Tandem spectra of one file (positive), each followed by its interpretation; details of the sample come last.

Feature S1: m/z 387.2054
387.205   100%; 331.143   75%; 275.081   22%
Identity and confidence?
Likely formula C24H31ClO2 ([M+H]+, ion C24H32ClO2+). This scan alone may not settle the call. Eluted at 1541 s.
Chance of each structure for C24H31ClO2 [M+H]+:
- CC(C)(C)C1=CC(=C2C=C(C(C)(C)C)C(=O)C(C(C)(C)C)=C2)C=C(Cl)C1=O (0.31)
- something else (0.69)
Peaks:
- m/z 275.081 C16H16ClO2+
- m/z 331.143 C20H24ClO2+
- m/z 387.205 C24H32ClO2+ (precursor)

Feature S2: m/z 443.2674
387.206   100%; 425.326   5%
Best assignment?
Formula candidates: C27H40O3P+, score 0.13. Mass differences fit C4H8 to 387.206. Eluted at 1542 s.

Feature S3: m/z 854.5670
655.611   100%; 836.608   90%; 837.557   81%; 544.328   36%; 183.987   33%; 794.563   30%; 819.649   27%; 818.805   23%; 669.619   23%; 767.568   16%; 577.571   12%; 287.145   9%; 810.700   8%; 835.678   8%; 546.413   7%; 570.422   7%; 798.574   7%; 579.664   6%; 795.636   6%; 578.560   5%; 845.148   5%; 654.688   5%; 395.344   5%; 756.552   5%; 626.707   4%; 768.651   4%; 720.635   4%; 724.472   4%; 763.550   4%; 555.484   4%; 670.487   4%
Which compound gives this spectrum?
Ion formula probably C43H85NO13P+. This scan alone may not settle the call. Eluted at 1544 s.

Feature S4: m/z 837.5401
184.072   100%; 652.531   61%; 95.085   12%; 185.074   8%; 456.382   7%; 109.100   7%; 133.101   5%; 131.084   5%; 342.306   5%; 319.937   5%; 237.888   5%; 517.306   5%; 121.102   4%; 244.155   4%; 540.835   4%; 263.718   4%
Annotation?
Fragments with one fitting formula: 131.084 C10H11+, 109.100 C8H13+, 95.085 C7H11+. Eluted at 1544 s.

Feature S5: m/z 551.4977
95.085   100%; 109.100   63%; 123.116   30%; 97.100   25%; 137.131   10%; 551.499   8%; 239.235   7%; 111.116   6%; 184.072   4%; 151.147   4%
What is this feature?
Composition C35H67O4+; not identified further. Likely class: Glycerolipids. Eluted at 1545 s.
Peaks:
- m/z 95.085 C7H11+
- m/z 97.100 C7H13+
- m/z 109.100 C8H13+
- m/z 111.116 C8H15+
- m/z 123.116 C9H15+
- m/z 137.131 C10H17+
- m/z 151.147 C11H19+
- m/z 239.235 C16H31O+
- m/z 551.499 C35H67O4+ (precursor)

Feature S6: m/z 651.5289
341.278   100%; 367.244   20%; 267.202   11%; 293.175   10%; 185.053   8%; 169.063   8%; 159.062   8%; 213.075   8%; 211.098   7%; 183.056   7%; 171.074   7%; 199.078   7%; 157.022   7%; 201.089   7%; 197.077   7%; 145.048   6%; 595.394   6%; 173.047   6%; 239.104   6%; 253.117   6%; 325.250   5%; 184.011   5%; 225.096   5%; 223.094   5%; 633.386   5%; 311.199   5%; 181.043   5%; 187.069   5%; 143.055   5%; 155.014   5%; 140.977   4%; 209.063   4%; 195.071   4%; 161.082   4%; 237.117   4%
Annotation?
Composition C43H71O4+; not identified further. This scan alone may not settle the call. Much of the strong signal is not assigned to this ion. Eluted at 1552 s.

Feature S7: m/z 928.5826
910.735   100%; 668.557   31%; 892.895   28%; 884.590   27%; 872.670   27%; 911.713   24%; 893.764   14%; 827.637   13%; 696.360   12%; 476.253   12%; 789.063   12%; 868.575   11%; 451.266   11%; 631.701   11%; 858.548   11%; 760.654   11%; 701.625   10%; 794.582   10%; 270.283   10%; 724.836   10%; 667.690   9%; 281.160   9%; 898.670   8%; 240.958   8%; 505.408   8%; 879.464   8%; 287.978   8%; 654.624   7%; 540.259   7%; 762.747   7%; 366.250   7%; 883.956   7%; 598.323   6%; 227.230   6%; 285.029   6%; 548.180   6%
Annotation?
Ion formula probably C49H87NO13P+. Much of the strong signal is not assigned to this ion. Eluted at 1555 s.

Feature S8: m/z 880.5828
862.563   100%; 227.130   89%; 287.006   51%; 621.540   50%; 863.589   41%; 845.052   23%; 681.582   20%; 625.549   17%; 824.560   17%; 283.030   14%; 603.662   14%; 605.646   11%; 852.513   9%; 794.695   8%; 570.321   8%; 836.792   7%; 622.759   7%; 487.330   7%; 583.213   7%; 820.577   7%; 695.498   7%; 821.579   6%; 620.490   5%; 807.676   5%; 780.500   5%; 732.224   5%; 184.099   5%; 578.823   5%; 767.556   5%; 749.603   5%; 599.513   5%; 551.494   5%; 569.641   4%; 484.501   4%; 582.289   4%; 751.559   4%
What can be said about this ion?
Ion formula probably C45H87NO13P+. This scan alone may not settle the call. Eluted at 1556 s.

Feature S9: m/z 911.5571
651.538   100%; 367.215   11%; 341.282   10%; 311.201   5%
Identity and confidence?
Likely the lipid PI 40:6 (C49H83O13P, [M+H]+). Eluted at 1557 s.
Peaks:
- m/z 341.282 C24H37O+
- m/z 651.538 C36H75O9+

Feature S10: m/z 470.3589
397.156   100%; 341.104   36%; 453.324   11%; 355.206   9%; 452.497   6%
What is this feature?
Composition C30H48NO3+; not identified further. This scan alone may not settle the call. Much of the strong signal is not assigned to this ion. Eluted at 1558 s.

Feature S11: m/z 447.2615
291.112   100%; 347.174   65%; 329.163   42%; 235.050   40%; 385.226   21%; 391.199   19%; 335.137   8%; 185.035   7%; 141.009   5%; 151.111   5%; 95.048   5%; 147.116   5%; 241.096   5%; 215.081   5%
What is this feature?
Ion formula probably C26H40O4P+. Eluted at 1560 s.
Peaks:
- m/z 95.048 C6H7O+
- m/z 147.116 C11H15+
- m/z 151.111 C10H15O+
- m/z 185.035 C8H10O3P+
- m/z 215.081 C10H16O3P+
- m/z 235.050 C12H12O3P+
- m/z 241.096 C12H18O3P+
- m/z 291.112 C16H20O3P+
- m/z 335.137 C18H24O4P+
- m/z 347.174 C20H28O3P+

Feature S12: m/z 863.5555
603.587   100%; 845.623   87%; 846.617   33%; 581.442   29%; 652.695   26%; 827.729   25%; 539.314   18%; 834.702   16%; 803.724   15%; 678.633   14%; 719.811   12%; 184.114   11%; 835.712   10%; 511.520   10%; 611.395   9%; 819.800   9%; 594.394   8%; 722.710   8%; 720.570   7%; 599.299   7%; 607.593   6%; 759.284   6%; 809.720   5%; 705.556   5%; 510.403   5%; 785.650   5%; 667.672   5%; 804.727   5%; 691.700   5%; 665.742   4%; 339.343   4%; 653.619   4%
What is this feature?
Ion formula probably C45H84O13P+. This scan alone may not settle the call. Much of the strong signal is not assigned to this ion. Eluted at 1562 s.

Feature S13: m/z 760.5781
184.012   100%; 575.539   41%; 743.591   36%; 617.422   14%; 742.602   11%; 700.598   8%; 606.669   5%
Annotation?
Likely the lipid PC 34:1 (C42H82NO8P, [M+H]+). Eluted at 1562 s.
Peaks:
- m/z 575.539 C41H69N+•

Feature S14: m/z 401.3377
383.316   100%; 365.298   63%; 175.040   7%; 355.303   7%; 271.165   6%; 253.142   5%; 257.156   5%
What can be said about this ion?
Ion formula probably C27H45O2+. This scan alone may not settle the call. Much of the strong signal is not assigned to this ion. Eluted at 1564 s.

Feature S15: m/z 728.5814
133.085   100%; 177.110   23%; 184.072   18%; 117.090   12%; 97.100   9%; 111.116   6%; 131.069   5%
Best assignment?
Tentatively CCCCCCCCCCCCCCCCCCOCCOCCOCCOCCOCCOCCOCCOCCOCCOCCO or a related isomer (C38H78O11, [M+NH4]+). Likely class: Organooxygen compounds. Eluted at 1570 s.
Chance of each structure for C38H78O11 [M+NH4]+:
- CCCCCCCCCCCCCCCCCCOCCOCCOCCOCCOCCOCCOCCOCCOCCOCCO (0.63)
- something else (0.37)
Peaks:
- m/z 97.100 C7H13+
- m/z 111.116 C8H15+
- m/z 117.090 C6H13O2+
- m/z 131.069 C6H11O3+
- m/z 184.072 C9H12O4+•

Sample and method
Species: Homo sapiens
Mass spectrometer: LTQ Orbitrap Velos
Preparation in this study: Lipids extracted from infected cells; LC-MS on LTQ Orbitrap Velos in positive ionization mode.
Treatment: mock infection
Strain: 2B4
Dose: MOI 5
Time: 36 h post-infection
Method: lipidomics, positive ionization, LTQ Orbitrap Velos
Material: cells
Study: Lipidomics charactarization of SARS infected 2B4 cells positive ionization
